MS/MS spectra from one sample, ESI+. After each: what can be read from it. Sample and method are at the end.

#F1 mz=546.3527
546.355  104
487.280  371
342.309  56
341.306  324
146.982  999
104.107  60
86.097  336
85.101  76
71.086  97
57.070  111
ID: Ion C26H54NNaO7P+, likely [M+Na]+ of C26H54NO7P; structure open. Class: Glycerophospholipids. RT = 6.8 min.
Peak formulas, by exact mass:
  57.070: C4H9+
  71.086: C5H11+
  85.101: C6H13+
  86.097: C5H12N+
  104.107: C5H14NO+
  146.982: C2H5NaO4P+
  341.306: C21H41O3+
  487.280: C23H45NaO7P+
  546.355: C26H54NNaO7P+ (precursor)

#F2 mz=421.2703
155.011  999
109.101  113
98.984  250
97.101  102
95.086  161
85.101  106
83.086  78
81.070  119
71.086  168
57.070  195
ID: Ion formula probably C21H42O6P+. RT = 6.8 min.
Peak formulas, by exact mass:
  57.070: C4H9+
  71.086: C5H11+
  81.070: C6H9+
  83.086: C6H11+
  85.101: C6H13+
  95.086: C7H11+
  97.101: C7H13+
  98.984: H4O4P+
  109.101: C8H13+
  155.011: C3H8O5P+
Possible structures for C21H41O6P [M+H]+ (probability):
  CPA(18:0/0:0), CCCCCCCCCCCCCCCCCC(=O)OCC1COP(=O)(O)O1, p=41%
  something else, p=59%

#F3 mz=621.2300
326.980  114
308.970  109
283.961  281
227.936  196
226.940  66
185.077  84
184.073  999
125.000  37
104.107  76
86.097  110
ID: Fragments with one fitting formula: 104.107 C5H14NO+, 86.097 C5H12N+. RT = 6.8 min

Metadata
Source: Mus musculus
MS platform: Q Exactive
Preparation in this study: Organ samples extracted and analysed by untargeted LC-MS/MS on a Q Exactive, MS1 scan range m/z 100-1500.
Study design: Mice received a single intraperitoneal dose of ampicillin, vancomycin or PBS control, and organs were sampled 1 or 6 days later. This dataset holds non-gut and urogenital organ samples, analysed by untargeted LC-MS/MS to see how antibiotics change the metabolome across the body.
Sex: female
Material: lung
Title: ABX 3D Mouse Plates 22-28
